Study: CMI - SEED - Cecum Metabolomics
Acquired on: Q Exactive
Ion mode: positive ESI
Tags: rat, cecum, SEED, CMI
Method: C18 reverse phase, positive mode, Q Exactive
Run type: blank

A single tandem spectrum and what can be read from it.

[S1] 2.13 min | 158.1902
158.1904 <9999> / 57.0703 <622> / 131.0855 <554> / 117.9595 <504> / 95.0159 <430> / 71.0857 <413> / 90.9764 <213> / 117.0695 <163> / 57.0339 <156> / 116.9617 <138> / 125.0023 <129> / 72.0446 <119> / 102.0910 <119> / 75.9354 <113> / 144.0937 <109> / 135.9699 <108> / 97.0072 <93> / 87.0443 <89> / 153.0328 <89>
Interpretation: Composition C10H24N+; not identified further.
